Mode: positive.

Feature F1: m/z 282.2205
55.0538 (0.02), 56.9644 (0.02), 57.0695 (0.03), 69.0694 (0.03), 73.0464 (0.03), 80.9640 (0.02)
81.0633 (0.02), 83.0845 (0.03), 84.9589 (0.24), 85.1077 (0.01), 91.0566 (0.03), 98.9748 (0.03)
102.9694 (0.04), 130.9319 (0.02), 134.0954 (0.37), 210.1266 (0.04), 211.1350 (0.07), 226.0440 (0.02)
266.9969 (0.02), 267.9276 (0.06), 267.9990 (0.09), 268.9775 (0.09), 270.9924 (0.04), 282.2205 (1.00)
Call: The ion is C20H28N+. tR 5.4 min.

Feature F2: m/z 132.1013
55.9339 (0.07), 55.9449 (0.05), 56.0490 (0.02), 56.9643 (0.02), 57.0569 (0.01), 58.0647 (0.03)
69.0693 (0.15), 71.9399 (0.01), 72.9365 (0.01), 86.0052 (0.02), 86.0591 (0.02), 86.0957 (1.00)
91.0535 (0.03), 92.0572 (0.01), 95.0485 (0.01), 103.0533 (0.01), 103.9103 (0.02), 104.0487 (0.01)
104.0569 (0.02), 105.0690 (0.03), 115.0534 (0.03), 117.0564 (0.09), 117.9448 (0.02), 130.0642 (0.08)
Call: [M+H]+ of C6H13NO2; a weak lead is Isoleucine, CCC(C)C(N)C(=O)O or something close to it. Class: Carboxylic acids and derivatives. Estimated probability 0.53. tR 5.4 min.
Peak assignments: 86.0957: C5H12N+ (CH2O2 lost) | 69.0693: C5H9+ (CH5NO2 lost)
Candidates for C6H13NO2 [M+H]+, with the chance of each: Isoleucine, CCC(C)C(N)C(=O)O: 0.53 | Leucine, CC(C)CC(N)C(=O)O: 0.05 | not listed: 0.42

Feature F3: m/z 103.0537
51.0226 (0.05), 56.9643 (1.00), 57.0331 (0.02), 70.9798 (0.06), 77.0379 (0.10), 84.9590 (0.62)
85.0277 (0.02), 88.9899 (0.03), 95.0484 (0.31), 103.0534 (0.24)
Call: Tentative composition C8H7+. This spectrum alone may not be enough to confirm it. Much of the strong signal is not assigned to this ion. tR 5.4 min.

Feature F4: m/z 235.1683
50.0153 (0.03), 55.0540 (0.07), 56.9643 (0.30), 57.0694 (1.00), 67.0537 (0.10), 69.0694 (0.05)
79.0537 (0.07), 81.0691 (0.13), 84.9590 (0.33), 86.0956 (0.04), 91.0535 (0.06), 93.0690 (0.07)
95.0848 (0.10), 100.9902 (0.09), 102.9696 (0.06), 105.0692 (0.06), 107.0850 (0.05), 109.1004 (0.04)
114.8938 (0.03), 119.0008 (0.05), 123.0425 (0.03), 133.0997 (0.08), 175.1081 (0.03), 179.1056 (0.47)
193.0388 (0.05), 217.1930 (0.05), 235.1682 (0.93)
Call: [M+H]+ of C15H22O2; a weak lead is 3,5-Ditert-butyl-4-hydroxybenzaldehyde, CC(C)(C)c1cc(C=O)cc(C(C)(C)C)c1O or something close to it. Estimated probability 0.53. tR 5.4 min.
Peak assignments: 235.1682: C15H23O2+ (precursor) | 179.1056: C11H15O2+ (C4H8 lost) | 133.0997: C10H13+ | 107.0850: C8H11+ | 105.0692: C8H9+ | 95.0848: C7H11+ | 93.0690: C7H9+ | 91.0535: C7H7+ | 81.0691: C6H9+ | 79.0537: C6H7+ | 69.0694: C5H9+ | 67.0537: C5H7+ | 57.0694: C4H9+ | 55.0540: C4H7+
Candidates for C15H22O2 [M+H]+, with the chance of each: 3,5-Ditert-butyl-4-hydroxybenzaldehyde, CC(C)(C)c1cc(C=O)cc(C(C)(C)C)c1O: 0.36 | 3,5-Di-tert-butylsalicylaldehyde, CC(C)(C)c1cc(C=O)c(O)c(C(C)(C)C)c1: 0.12 | not listed: 0.52

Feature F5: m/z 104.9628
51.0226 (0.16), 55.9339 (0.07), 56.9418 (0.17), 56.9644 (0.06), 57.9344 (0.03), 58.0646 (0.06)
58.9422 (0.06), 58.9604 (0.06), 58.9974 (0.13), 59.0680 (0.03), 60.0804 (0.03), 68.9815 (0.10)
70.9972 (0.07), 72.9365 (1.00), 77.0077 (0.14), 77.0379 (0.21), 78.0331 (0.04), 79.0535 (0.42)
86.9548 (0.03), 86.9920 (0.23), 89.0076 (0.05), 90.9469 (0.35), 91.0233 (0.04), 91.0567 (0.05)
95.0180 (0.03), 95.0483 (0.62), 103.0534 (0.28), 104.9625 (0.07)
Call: Neutral losses: CH4O to 72.9365. tR 5.3 min.

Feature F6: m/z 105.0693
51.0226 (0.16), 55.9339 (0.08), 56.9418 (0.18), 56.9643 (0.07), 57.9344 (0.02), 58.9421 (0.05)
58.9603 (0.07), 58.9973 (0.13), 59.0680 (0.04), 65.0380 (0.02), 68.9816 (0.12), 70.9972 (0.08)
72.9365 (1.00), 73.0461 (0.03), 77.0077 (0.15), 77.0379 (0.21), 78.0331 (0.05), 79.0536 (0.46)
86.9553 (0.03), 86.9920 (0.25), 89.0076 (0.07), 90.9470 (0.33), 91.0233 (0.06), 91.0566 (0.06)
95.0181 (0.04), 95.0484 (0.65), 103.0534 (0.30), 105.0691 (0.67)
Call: Tentative composition C8H9+. Much of the strong signal is not assigned to this ion. tR 5.4 min.

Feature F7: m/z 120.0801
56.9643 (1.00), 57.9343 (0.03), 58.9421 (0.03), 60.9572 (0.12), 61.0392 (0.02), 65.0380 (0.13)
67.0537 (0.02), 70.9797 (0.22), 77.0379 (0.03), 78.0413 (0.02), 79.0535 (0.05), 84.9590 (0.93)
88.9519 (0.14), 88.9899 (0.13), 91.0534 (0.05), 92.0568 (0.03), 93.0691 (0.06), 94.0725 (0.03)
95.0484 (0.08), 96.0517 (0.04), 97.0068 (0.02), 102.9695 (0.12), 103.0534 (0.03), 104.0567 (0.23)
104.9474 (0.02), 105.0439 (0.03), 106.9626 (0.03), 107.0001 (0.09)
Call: The ion is C8H10N+. This scan alone may not settle the call. Much of the strong signal is not assigned to this ion. tR 5.3 min.

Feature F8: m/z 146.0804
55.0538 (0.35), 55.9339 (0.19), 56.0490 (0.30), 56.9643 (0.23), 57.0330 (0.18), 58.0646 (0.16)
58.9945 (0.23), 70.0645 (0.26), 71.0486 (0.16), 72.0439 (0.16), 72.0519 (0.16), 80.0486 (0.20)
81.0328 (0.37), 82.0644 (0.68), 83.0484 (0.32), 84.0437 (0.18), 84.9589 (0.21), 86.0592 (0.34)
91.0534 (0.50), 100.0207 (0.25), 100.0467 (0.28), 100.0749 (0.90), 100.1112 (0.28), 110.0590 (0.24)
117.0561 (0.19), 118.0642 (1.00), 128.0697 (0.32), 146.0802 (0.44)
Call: Tentative composition C6H12NO3+. Estimated probability 0.51. tR 5.3 min.
Peak assignments: 146.0802: C6H12NO3+ (precursor) | 128.0697: C6H10NO2+ (H2O lost) | 110.0590: C6H8NO+ (2 H2O lost) | 100.0749: C5H10NO+ (CH2O2 lost) | 86.0592: C4H8NO+ (C2H4O2 lost) | 84.0437: C4H6NO+ (C2H6O2 lost) | 83.0484: C5H7O+ (CH5NO2 lost) | 82.0644: C5H8N+ (CH2O2 + H2O lost) | 81.0328: C5H5O+ (CH7NO2 lost) | 80.0486: C5H6N+ (CH6O3 lost) | 72.0439: C3H6NO+ (C3H6O2 lost) | 71.0486: C4H7O+ (C2H5NO2 lost) | 70.0645: C4H8N+ (C2H4O3 lost) | 58.0646: C3H8N+ (C3H4O3 lost) | 57.0330: C3H5O+ (C3H7NO2 lost) | 56.0490: C3H6N+ (C3H6O3 lost) | 55.0538: C4H7+ (C2H5NO3 lost)

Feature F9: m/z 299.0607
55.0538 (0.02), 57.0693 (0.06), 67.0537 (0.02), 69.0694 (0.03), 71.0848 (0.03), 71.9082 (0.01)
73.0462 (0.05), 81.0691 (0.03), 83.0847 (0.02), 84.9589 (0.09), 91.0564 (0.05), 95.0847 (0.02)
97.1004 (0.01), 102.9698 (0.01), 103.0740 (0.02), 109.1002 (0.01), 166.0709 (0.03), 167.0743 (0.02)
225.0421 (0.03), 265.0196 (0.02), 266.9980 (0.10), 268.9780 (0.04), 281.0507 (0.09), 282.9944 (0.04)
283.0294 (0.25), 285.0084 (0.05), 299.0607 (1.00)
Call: Fragments with one fitting formula: 95.0847 C7H11+, 83.0847 C6H11+, 81.0691 C6H9+, 71.0848 C5H11+, 69.0694 C5H9+, 67.0537 C5H7+, 57.0693 C4H9+, 55.0538 C4H7+. tR 5.4 min.

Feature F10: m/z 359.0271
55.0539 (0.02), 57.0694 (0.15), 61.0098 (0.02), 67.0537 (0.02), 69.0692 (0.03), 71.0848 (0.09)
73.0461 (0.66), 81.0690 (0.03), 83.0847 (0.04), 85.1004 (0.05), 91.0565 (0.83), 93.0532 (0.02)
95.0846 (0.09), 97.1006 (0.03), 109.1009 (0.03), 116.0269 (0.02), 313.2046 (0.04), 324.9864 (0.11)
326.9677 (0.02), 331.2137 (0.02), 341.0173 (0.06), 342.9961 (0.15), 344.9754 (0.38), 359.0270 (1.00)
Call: Fragments with one fitting formula: 95.0846 C7H11+, 85.1004 C6H13+, 71.0848 C5H11+, 57.0694 C4H9+. tR 5.4 min.

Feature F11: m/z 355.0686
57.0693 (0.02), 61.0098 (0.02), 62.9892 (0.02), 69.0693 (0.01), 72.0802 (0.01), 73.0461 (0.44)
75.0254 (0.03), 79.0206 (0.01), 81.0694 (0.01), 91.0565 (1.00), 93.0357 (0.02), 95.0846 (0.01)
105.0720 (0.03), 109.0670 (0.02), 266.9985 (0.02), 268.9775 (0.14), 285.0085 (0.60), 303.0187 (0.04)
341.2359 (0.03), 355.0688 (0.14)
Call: Reads as siloxane background ion. Estimated probability 0.95. tR 5.3 min.

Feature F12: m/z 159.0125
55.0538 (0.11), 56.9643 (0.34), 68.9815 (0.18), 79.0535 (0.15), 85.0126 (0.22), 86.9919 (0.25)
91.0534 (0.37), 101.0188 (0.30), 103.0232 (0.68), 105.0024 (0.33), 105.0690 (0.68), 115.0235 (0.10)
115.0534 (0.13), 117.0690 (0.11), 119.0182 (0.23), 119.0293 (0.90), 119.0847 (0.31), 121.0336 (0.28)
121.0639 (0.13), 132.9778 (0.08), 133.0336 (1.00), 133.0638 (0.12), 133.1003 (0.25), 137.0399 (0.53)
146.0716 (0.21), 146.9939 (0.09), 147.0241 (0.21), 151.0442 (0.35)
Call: Neutral losses: CO2 to 115.0235, C2H2O3 to 85.0126. Fragments with one fitting formula: 55.0538 C4H7+. tR 5.4 min.

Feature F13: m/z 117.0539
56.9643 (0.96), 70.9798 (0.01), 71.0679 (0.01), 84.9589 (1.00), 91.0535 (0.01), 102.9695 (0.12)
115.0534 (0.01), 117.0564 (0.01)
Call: Tentative composition C5H9O3+. This spectrum alone may not be enough to confirm it. Much of the strong signal is not assigned to this ion. tR 5.4 min.

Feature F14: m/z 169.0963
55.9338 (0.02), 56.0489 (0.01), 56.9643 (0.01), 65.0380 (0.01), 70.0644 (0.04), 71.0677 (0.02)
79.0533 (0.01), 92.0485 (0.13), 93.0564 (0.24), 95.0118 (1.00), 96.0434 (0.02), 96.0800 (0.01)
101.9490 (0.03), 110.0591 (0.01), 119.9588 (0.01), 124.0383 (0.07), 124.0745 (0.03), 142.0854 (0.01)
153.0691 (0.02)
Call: Tentatively N-(3-aminopropyl)furan-2-carboxamide, NCCCNC(=O)c1ccco1 (C8H12N2O2, [M+H]+). Class: Furans. Estimated probability 0.63. tR 5.3 min.
Peak assignments: 124.0383: C6H6NO2+ (C2H7N lost) | 95.0118: C5H3O2+ (C3H10N2 lost) | 93.0564: C6H7N+• | 92.0485: C6H6N+ (C2H7NO2 lost) | 70.0644: C4H8N+ (C4H5NO2 lost)
Candidates for C8H12N2O2 [M+H]+, with the chance of each: N-(3-aminopropyl)furan-2-carboxamide, NCCCNC(=O)c1ccco1: 0.63 | not listed: 0.37

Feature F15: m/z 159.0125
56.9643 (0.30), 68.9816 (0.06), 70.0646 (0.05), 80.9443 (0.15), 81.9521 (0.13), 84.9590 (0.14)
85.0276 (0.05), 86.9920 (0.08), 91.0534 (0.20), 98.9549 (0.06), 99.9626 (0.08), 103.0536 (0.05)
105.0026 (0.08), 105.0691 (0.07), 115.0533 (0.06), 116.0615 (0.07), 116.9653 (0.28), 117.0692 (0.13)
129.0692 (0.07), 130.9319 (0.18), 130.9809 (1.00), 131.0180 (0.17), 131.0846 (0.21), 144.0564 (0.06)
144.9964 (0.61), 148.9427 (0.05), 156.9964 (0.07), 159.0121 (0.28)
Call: Neutral losses: CO to 131.0180, C2H4 to 130.9809, C3H6 to 116.9653. tR 5.4 min.

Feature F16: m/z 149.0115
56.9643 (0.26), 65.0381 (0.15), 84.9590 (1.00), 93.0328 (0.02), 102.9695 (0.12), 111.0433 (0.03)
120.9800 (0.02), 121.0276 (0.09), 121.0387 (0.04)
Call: Neutral losses: C2H6O to 102.9695. tR 5.4 min.

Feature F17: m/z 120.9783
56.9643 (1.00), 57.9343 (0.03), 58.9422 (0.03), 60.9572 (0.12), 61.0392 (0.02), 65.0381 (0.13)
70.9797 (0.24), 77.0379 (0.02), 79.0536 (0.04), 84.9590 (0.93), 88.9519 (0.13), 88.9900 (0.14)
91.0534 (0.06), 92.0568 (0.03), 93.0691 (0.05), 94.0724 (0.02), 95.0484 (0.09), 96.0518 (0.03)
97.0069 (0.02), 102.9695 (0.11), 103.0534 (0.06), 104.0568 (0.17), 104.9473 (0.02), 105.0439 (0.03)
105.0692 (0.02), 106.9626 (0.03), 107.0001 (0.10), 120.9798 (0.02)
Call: Neutral losses: CH4O to 88.9519, C2H4O2 to 60.9572. tR 5.4 min.

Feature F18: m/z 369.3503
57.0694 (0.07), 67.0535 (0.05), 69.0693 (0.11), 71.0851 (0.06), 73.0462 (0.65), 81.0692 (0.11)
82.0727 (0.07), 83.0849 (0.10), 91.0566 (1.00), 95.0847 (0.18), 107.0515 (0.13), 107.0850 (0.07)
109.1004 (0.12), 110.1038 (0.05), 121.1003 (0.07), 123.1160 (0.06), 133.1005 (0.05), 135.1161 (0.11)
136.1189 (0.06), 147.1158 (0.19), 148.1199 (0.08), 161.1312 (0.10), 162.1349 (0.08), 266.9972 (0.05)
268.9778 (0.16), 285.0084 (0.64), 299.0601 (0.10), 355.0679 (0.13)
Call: The ion is C27H45+. This scan alone may not settle the call. Much of the strong signal is not assigned to this ion. tR 5.4 min.

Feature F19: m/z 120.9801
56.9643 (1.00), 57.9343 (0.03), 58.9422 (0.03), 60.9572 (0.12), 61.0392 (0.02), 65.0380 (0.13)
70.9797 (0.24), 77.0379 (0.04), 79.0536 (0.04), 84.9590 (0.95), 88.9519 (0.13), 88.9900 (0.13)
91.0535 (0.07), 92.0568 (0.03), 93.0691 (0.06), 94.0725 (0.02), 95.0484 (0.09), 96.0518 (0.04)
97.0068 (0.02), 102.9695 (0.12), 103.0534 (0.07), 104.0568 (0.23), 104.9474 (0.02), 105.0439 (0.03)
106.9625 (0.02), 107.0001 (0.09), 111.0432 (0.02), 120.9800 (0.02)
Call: Reads as calcium adduct ion (CaCH5O4+). Estimated probability 0.69. tR 5.4 min.

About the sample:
Species: Homo sapiens
MS platform: Orbitrap Fusion Lumos
This injection: method: C18 HSS T3, positive mode; group: suite 2 material B; material: plasma (NIST RM 8231 suite); extract: cold ethanol protein precipitation
Dataset: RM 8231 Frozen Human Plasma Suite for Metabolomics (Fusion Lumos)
